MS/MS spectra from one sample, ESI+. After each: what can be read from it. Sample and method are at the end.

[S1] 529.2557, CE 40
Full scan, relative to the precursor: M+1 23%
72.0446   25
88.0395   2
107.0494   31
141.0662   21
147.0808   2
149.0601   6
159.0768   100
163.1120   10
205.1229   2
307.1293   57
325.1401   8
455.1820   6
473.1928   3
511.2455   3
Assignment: Ion C28H37N2O8+, likely [M+H]+ of C28H36N2O8; structure open. It comes off at 81 s.
Possible structures for C28H36N2O8 [M+H]+ (probability): CC(C)(C)c1cc(CCC(=O)OCCNC(=O)C(=O)NCCOC(=O)CCc2ccc(O)cc2)ccc1O (in silico) 19% | something else 81%
Peak assignments: 455.1820 C24H27N2O7+ (loss of C4H10O) | 325.1401 C15H21N2O6+ | 307.1293 C15H19N2O5+ | 163.1120 C11H15O+ | 159.0768 C6H11N2O3+ | 149.0601 C9H9O2+ | 141.0662 C6H9N2O2+ | 107.0494 C7H7O+ | 72.0446 C3H6NO+

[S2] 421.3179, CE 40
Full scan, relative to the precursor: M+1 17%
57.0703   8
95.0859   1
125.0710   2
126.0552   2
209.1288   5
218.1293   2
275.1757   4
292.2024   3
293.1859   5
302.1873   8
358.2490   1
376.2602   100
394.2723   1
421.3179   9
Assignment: Ion formula probably C23H41N4O3+. It comes off at 86 s.
Peak assignments: 421.3179 C23H41N4O3+ (precursor) | 376.2602 C21H34N3O3+ (loss of C2H7N) | 293.1859 C16H25N2O3+ | 209.1288 C11H17N2O2+ | 57.0703 C4H9+

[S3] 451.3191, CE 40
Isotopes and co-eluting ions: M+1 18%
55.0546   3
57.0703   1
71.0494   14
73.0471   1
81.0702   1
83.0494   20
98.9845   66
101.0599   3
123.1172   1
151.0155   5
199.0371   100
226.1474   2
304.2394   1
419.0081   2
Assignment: Tentative formulas, best first: C23H48O6P+ (score 0.60, explains 82%). Top candidate: [M+H]+ of C23H47O6P. Under C23H48O6P+: fragment formulas: 199.0371 C5H12O6P+, 151.0155 C4H8O4P+, 98.9845 H4O4P+, 83.0494 C5H7O+, 71.0494 C4H7O+. It comes off at 84 s.

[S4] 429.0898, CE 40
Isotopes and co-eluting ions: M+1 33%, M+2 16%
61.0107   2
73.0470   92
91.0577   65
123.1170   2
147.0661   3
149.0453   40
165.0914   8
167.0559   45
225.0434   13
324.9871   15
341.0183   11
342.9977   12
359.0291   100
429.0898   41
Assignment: Reads as siloxane background ion. It comes off at 83 s.

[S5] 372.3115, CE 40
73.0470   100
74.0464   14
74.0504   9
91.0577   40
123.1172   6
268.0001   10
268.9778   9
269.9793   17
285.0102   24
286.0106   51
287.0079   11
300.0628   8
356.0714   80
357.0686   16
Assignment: Low-mass fragments fit 123.1172 C9H15+. The spectrum may be mixed. It comes off at 87 s.

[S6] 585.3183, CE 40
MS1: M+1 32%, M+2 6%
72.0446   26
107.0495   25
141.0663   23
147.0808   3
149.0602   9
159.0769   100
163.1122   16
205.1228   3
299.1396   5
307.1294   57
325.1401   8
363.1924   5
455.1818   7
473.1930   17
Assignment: [M+H]+ of C32H44N2O8, probably CC(C)(C)c1cc(CCC(=O)OCCNC(=O)C(=O)NCCOC(=O)CCc2ccc(O)c(C(C)(C)C)c2)ccc1O. Likely class: Carboxylic acids and derivatives. It comes off at 82 s.
Possible structures for C32H44N2O8 [M+H]+ (probability): CC(C)(C)c1cc(CCC(=O)OCCNC(=O)C(=O)NCCOC(=O)CCc2ccc(O)c(C(C)(C)C)c2)ccc1O 71% | something else 29%
Peak assignments: 473.1930 C24H29N2O8+ | 455.1818 C24H27N2O7+ | 363.1924 C19H27N2O5+ | 325.1401 C15H21N2O6+ | 307.1294 C15H19N2O5+ | 299.1396 C17H19N2O3+ | 163.1122 C11H15O+ | 159.0769 C6H11N2O3+ | 149.0602 C9H9O2+ | 141.0663 C6H9N2O2+ | 107.0495 C7H7O+ hydroxybenzyl | 72.0446 C3H6NO+

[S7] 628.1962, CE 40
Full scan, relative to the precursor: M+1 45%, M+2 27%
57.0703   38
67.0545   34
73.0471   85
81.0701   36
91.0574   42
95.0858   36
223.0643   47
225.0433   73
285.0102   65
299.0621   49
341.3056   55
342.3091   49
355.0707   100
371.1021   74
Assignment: Reads as siloxane background ion. A better scan would help confirm this. It comes off at 80 s.

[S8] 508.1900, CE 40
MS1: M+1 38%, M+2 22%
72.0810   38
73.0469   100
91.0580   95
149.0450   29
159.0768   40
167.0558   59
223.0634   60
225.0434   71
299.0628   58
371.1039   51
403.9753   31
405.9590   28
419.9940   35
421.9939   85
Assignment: Reads as siloxane background ion. It comes off at 83 s.

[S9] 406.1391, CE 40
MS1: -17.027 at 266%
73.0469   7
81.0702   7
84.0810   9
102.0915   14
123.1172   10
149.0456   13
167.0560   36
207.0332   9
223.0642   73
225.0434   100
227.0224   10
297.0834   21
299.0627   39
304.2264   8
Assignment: Reads as siloxane background ion. It comes off at 84 s.

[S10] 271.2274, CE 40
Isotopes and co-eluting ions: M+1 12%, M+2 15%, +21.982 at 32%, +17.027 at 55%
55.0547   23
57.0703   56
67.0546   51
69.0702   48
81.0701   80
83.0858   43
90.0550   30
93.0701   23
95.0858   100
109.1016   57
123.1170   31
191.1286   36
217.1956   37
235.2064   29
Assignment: Neutral losses: 2 H2O to 235.2064, 3 H2O to 217.1956. Low-mass fragments fit 123.1170 C9H15+, 109.1016 C8H13+, 95.0858 C7H11+, 83.0858 C6H11+, 81.0701 C6H9+, 69.0702 C5H9+, 67.0546 C5H7+, 57.0703 C4H9+, 55.0547 C4H7+. It comes off at 81 s.

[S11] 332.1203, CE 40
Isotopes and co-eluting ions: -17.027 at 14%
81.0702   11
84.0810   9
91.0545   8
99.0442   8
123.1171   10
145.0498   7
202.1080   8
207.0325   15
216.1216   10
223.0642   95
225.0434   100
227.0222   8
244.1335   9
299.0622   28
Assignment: Reads as siloxane background ion. It comes off at 85 s.

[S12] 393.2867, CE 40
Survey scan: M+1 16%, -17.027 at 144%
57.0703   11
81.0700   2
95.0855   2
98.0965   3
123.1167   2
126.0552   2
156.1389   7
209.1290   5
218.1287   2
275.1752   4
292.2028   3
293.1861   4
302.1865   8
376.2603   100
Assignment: [M+NH4]+ of C21H33N3O3; best candidate, uncertain: CC(C)(C)C(=O)Nc1cc(NC(=O)C(C)(C)C)cc(NC(=O)C(C)(C)C)c1. Likely class: Benzene and substituted derivatives. It comes off at 85 s.
Possible structures for C21H33N3O3 [M+NH4]+ (probability): CC(C)(C)C(=O)Nc1cc(NC(=O)C(C)(C)C)cc(NC(=O)C(C)(C)C)c1 59% | something else 41%
Peak assignments: 376.2603 C21H34N3O3+ (loss of NH3) | 209.1290 C11H17N2O2+ | 156.1389 C9H18NO+ | 57.0703 C4H9+

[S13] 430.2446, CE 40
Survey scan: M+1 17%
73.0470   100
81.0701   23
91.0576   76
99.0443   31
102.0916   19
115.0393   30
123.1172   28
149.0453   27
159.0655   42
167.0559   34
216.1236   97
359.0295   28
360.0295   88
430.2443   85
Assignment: Reads as metal adduct ion. It comes off at 85 s.

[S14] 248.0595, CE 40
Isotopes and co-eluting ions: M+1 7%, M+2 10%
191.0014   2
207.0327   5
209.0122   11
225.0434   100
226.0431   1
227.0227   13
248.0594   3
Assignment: Reads as siloxane background ion. It comes off at 82 s.

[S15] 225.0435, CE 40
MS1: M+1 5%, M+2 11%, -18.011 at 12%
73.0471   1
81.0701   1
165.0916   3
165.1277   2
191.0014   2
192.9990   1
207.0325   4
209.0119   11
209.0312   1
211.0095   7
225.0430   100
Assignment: Neutral losses: H2O to 207.0325. It comes off at 83 s.

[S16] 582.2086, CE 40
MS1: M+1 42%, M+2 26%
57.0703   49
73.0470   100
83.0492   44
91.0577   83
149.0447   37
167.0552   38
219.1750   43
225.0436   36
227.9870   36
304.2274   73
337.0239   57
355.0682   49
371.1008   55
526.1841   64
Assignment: Low-mass fragments fit 149.0447 C5H9O5+, 83.0492 C5H7O+, 57.0703 C4H9+. It comes off at 84 s.

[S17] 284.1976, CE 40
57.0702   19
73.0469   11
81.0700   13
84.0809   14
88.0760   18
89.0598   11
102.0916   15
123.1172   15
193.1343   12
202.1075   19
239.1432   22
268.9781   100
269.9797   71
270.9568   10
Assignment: Ion formula probably C14H26N3O3+. The call may need more than this one scan. The spectrum may be mixed. It comes off at 88 s.

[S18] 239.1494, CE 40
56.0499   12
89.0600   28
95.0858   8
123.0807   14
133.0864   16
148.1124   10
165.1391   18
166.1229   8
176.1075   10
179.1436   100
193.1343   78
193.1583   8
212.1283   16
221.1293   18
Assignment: Low-mass fragments fit 166.1229 C10H16NO+, 165.1391 C10H17N2+, 133.0864 C6H13O3+, 89.0600 C4H9O2+, 56.0499 C3H6N+. The spectrum may be mixed. It comes off at 80 s.

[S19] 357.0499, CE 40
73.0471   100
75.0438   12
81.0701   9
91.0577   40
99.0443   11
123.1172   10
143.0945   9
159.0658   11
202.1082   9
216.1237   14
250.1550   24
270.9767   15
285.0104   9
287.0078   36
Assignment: Low-mass fragments fit 159.0658 C7H11O4+, 123.1172 C9H15+, 99.0443 C5H7O2+, 81.0701 C6H9+, 75.0438 C3H7O2+. The spectrum may be mixed. It comes off at 85 s.

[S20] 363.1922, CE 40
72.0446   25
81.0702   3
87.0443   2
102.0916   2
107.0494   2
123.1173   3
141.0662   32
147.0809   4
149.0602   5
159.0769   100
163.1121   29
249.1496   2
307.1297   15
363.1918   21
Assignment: Ion formula probably C19H27N2O5+. Another ion of the same compound would help confirm this. The spectrum may be mixed. It comes off at 85 s.
Peak assignments: 363.1918 C19H27N2O5+ (precursor) | 307.1297 C15H19N2O5+ (loss of C4H8) | 163.1121 C11H15O+ | 159.0769 C6H11N2O3+ | 149.0602 C9H9O2+ | 147.0809 C10H11O+ | 141.0662 C6H9N2O2+ | 72.0446 C3H6NO+

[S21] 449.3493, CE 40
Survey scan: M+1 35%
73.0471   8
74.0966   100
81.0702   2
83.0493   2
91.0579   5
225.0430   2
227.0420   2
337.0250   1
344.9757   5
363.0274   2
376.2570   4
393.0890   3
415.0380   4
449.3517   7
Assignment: Tentative formulas, best first: C25H45N4O3+ (score 0.23, explains 44%). Low-mass fragments fit 74.0966 C4H12N+. It comes off at 87 s.

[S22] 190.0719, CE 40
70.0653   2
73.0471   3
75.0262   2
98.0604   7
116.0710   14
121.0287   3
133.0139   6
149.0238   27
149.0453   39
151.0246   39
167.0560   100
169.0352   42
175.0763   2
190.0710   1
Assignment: Reads as siloxane background ion. It comes off at 82 s.

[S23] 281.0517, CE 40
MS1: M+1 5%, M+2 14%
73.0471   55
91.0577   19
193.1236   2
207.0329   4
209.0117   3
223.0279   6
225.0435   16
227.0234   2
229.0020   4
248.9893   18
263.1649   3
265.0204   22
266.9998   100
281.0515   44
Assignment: Reads as siloxane background ion. It comes off at 83 s.

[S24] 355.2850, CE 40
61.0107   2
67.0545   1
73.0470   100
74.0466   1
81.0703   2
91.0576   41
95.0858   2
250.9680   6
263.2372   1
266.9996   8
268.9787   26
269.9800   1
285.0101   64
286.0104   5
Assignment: Reads as siloxane background ion. The spectrum may be mixed. It comes off at 87 s.

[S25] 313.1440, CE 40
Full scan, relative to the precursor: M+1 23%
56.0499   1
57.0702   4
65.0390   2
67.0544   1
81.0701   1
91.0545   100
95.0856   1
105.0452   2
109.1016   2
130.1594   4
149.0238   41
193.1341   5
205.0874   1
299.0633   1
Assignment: [M+H]+ of C19H20O4; probably Benzyl butyl phthalate, CCCCOC(=O)c1ccccc1C(=O)OCc1ccccc1 or a near isomer. It comes off at 88 s.
Possible structures for C19H20O4 [M+H]+ (probability): Benzyl butyl phthalate, CCCCOC(=O)c1ccccc1C(=O)OCc1ccccc1 85% | something else 15%
Peak assignments: 149.0238 C8H5O3+ | 91.0545 C7H7+

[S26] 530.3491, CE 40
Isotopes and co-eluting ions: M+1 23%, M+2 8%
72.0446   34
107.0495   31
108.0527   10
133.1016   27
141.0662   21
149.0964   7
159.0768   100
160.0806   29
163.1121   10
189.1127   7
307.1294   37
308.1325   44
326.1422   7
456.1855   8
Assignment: Low-mass fragments fit 163.1121 C11H15O+, 159.0768 C6H11N2O3+, 149.0964 C10H13O+, 141.0662 C6H9N2O2+, 133.1016 C10H13+, 107.0495 C7H7O+, 72.0446 C3H6NO+. It comes off at 84 s.

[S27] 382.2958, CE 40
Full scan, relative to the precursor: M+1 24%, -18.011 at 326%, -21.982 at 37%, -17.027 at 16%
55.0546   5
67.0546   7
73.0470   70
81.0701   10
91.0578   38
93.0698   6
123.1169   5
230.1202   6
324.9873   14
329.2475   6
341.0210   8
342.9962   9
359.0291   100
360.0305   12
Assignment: Reads as siloxane background ion. It comes off at 79 s.

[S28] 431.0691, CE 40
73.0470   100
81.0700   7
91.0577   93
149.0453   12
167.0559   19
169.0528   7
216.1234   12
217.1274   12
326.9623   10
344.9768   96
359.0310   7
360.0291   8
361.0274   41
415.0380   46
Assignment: Low-mass fragments fit 149.0453 C5H9O5+, 81.0700 C6H9+. It comes off at 87 s.

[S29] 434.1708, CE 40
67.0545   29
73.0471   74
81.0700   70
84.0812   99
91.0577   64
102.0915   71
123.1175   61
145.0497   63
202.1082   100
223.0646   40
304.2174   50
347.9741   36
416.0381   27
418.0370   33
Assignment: Low-mass fragments fit 145.0497 C6H9O4+, 123.1175 C9H15+, 102.0915 C5H12NO+, 84.0812 C5H10N+, 81.0700 C6H9+, 67.0545 C5H7+. It comes off at 83 s.

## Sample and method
Mass spectrometer: Thermo Q Exactive HF-X Orbitrap
Preparation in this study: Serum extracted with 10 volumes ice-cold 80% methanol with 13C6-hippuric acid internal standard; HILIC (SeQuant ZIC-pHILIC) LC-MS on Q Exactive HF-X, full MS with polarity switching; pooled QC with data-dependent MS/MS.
Method: positive ion data-dependent MS/MS
Run type: pooled QC
Sample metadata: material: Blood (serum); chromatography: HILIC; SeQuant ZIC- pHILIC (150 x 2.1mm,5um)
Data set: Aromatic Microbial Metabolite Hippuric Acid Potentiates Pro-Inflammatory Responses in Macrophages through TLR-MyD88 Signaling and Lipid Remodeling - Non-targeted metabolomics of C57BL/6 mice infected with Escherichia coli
